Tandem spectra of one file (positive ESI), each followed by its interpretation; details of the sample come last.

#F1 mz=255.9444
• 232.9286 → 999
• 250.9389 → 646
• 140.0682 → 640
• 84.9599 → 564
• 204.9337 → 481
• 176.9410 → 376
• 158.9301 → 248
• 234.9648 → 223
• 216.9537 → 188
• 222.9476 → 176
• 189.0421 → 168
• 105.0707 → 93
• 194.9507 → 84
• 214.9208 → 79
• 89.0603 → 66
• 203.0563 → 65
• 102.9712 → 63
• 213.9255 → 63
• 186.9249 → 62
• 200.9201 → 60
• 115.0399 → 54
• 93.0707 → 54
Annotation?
Reads as inorganic or metal-containing ion. Confidence 0.80. Observed at 1.4 min.

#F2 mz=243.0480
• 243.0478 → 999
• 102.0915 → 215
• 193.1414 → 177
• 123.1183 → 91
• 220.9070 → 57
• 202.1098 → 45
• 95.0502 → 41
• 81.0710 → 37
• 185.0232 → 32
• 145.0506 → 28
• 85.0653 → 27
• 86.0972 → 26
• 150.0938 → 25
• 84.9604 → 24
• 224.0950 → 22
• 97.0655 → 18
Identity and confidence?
Small ions: 85.0653 C5H9O+. Observed at 1.4 min.

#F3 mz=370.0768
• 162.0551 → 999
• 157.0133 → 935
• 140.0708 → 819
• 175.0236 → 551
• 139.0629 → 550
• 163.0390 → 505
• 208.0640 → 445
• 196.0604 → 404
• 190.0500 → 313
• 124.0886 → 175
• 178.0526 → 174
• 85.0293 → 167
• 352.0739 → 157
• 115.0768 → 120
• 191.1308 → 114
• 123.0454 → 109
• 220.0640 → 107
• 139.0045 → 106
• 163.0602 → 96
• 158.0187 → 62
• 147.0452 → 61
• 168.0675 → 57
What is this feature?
Best ion formula, uncertain: C15H16NO10+. This scan alone may not settle the call. Confidence 0.86. Observed at 1.4 min.
Peak formulas, by exact mass: 196.0604 = C9H10NO4+; 190.0500 = C10H8NO3+; 175.0236 = C6H7O6+; 163.0390 = C9H7O3+; 162.0551 = C9H8NO2+; 157.0133 = C6H5O5+; 140.0708 = C7H10NO2+; 139.0629 = C7H9NO2+•; 85.0293 = C4H5O2+

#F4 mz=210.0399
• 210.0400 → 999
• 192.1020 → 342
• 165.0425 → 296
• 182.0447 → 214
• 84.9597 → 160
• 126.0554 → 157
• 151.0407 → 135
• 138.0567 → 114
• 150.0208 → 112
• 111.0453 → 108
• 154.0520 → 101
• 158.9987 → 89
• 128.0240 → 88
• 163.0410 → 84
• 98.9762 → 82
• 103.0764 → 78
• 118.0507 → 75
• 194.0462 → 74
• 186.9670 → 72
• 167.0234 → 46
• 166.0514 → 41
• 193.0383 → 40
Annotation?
Composition C9H8NO5+; not identified further. This scan alone may not settle the call. Observed at 1.4 min.

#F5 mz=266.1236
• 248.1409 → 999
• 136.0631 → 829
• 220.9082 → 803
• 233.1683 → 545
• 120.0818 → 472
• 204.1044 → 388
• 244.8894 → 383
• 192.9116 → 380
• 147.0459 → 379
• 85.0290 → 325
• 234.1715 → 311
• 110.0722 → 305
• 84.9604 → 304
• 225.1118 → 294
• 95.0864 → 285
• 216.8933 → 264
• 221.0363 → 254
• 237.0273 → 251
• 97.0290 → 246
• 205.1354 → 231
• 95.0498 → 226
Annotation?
Small ions: 95.0864 C7H11+, 95.0498 C6H7O+, 85.0290 C4H5O2+. Observed at 1.4 min.

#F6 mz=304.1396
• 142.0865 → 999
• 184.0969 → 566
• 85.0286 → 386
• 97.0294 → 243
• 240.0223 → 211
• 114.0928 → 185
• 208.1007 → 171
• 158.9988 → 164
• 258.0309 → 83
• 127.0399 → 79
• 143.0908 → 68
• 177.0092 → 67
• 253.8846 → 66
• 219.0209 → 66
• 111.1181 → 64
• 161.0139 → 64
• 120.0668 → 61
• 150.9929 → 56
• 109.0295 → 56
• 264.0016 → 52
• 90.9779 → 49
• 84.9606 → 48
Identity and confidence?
Best ion formula, uncertain: C13H22NO7+. Confidence 0.82. Observed at 1.4 min.
Peak formulas, by exact mass: 184.0969 = C9H14NO3+; 142.0865 = C7H12NO2+; 127.0399 = C6H7O3+; 109.0295 = C6H5O2+; 97.0294 = C5H5O2+; 85.0286 = C4H5O2+

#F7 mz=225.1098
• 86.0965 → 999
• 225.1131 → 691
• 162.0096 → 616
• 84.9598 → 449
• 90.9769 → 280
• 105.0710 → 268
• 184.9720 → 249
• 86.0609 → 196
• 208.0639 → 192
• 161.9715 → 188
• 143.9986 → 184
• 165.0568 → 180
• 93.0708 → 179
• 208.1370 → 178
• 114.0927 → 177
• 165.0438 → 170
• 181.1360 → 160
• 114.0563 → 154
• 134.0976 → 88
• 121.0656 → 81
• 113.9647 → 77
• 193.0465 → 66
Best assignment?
Small ions: 86.0965 C5H12N+, 86.0609 C4H8NO+. Observed at 1.4 min.

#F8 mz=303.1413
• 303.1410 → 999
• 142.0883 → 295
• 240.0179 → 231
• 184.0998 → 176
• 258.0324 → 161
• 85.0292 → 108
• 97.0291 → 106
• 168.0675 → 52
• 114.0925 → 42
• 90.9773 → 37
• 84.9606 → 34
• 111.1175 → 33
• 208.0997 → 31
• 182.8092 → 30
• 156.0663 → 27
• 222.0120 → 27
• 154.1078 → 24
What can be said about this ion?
Small ions: 111.1175 C8H15+, 97.0291 C5H5O2+, 85.0292 C4H5O2+. Observed at 1.5 min.

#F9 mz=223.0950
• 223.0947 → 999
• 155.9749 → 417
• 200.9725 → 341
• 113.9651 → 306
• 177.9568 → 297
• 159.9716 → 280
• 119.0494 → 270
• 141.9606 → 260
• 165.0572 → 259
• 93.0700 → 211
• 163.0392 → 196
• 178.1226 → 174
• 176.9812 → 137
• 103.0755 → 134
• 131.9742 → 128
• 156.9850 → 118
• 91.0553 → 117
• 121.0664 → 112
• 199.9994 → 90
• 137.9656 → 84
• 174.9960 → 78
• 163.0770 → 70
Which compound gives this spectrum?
Likely formula C10H16O4 ([M+Na]+, ion C10H16NaO4+). Some main peaks are unassigned, so the spectrum may be mixed. Observed at 1.5 min.

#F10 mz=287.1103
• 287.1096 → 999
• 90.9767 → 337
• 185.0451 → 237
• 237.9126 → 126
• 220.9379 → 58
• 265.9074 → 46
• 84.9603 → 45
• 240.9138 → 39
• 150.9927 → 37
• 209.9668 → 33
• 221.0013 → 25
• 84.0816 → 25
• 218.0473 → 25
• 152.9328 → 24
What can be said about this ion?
Best ion formula, uncertain: C11H20NaO7+. This scan alone may not settle the call. Observed at 1.5 min.

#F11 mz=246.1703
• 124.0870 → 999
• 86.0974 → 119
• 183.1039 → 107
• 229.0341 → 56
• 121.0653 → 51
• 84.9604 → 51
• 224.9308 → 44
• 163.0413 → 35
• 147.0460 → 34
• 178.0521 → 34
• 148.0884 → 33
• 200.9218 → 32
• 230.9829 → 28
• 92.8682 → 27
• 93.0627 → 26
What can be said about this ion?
Best ion formula, uncertain: C12H24NO4+. This spectrum alone may not be enough to confirm it. Observed at 1.5 min.

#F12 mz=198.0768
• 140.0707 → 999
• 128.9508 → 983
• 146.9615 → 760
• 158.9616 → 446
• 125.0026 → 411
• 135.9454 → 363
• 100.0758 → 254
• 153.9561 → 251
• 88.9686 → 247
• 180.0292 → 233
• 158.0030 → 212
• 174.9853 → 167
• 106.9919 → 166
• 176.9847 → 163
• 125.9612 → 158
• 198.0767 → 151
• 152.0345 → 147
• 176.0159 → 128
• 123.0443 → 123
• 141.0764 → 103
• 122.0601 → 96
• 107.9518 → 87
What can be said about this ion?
Best ion formula, uncertain: C9H12NO4+. This scan alone may not settle the call. Some main peaks are unassigned, so the spectrum may be mixed. Observed at 1.5 min.

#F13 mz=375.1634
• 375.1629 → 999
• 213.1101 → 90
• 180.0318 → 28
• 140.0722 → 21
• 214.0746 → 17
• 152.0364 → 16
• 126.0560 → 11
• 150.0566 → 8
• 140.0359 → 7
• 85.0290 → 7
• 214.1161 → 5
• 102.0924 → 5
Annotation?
Precursor loses C6H10O5 to 213.1101. Small ions: 85.0290 C4H5O2+. Observed at 1.5 min.

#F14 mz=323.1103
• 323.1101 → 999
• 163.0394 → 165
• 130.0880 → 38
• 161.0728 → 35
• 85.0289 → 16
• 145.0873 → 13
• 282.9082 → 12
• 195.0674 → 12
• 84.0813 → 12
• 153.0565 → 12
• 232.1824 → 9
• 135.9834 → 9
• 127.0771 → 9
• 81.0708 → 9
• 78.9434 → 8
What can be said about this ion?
Best ion formula, uncertain: C14H20NaO7+. Another ion of the same compound would help confirm this. Confidence 0.77. Observed at 1.5 min.
Peak formulas, by exact mass: 323.1101 = C14H20NaO7+ (precursor); 163.0394 = C9H7O3+; 85.0289 = C4H5O2+; 81.0708 = C6H9+

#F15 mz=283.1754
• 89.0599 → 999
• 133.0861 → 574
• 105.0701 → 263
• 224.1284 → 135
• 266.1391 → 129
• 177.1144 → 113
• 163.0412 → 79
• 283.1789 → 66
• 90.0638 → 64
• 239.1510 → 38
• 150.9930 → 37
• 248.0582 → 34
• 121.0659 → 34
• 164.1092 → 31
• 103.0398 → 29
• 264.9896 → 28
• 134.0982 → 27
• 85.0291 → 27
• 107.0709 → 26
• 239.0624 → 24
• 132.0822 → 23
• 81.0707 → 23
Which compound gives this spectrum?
Likely Hexaethylene glycol, OCCOCCOCCOCCOCCOCCO (C12H26O7, [M+H]+). Confidence 0.80. Observed at 1.5 min.
Chance of each structure for C12H26O7 [M+H]+: 0.80 Hexaethylene glycol, OCCOCCOCCOCCOCCOCCO; 0.20 other
Peak formulas, by exact mass: 133.0861 = C6H13O3+ (piece *CCOCCOCCO); 105.0701 = C8H9+; 89.0599 = C4H9O2+ (piece *CCOCCO)

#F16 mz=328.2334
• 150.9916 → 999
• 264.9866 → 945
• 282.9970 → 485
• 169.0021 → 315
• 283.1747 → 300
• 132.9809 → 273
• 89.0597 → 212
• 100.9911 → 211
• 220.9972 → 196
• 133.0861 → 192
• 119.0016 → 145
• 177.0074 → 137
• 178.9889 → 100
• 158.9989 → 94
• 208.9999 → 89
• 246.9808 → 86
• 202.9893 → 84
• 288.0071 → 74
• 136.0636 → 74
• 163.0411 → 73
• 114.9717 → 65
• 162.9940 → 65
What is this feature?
Best ion formula, uncertain: C14H34NO7+. This scan alone may not settle the call. Some main peaks are unassigned, so the spectrum may be mixed. Observed at 1.5 min.

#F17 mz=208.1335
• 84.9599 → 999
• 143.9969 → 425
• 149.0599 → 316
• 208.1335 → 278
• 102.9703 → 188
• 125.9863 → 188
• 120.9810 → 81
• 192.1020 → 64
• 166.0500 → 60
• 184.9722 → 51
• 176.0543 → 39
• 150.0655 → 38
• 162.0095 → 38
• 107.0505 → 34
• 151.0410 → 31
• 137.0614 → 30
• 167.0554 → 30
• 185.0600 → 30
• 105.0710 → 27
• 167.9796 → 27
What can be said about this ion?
Best ion formula, uncertain: C12H18NO2+. Some main peaks are unassigned, so the spectrum may be mixed. Observed at 1.6 min.

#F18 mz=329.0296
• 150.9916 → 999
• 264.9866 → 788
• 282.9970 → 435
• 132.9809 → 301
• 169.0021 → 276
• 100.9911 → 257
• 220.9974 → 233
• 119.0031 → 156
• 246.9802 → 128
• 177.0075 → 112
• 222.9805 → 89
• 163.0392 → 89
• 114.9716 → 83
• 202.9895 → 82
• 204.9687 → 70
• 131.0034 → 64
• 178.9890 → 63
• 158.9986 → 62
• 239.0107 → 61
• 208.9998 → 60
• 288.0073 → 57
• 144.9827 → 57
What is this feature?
Reads as calcium adduct ion (CaC10H13N2O8+). Confidence 0.66. Observed at 1.6 min.

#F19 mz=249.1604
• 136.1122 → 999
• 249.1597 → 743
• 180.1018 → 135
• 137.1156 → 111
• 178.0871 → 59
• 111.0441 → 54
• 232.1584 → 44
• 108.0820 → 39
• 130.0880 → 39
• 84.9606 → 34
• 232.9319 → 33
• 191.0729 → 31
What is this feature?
Candidate ion formulas, none certain: C14H21N2O2+ 0.63. The first would be C14H20N2O2 as [M+H]+. Assuming C14H21N2O2+: peaks explained: 180.1018 C10H14NO2+, 178.0871 C10H12NO2+, 136.1122 C9H14N+, 111.0441 C6H7O2+. Observed at 1.6 min.

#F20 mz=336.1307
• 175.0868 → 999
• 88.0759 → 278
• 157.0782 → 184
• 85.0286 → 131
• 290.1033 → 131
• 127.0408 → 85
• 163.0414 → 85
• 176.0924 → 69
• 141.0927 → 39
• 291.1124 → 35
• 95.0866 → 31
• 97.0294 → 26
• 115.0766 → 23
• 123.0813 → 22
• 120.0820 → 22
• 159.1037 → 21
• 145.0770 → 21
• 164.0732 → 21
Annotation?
Small ions: 88.0759 C4H10NO+, 85.0286 C4H5O2+. Observed at 1.6 min.

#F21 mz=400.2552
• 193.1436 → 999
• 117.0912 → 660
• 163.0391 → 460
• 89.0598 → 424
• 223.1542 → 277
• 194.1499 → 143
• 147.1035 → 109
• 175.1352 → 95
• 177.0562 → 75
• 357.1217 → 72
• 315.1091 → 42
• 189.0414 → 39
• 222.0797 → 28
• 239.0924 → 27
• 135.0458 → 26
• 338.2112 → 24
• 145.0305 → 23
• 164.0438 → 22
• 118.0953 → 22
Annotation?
Small ions: 117.0912 C6H13O2+, 89.0598 C4H9O2+. Observed at 1.6 min.

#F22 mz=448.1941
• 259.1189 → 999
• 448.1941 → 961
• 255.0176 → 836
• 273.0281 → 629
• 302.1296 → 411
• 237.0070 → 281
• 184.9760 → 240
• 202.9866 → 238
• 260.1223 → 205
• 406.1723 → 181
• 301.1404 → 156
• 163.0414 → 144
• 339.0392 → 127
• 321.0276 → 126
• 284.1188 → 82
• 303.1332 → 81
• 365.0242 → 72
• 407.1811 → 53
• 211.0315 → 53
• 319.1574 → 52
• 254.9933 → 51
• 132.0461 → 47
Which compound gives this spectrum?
Best ion formula, uncertain: C19H26N7O6+. Confidence 0.56. Observed at 1.6 min.
Peak formulas, by exact mass: 448.1941 = C19H26N7O6+ (precursor); 406.1723 = C18H24N5O6+ (loss of CH2N2); 273.0281 = C13H7NO6+•

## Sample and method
Sample origin: Zea mays
MS platform: Q-Exactive
Preparation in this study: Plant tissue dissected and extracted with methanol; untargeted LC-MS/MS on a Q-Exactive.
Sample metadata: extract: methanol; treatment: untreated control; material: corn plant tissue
Data set: Corn-Bacillus Interaction V
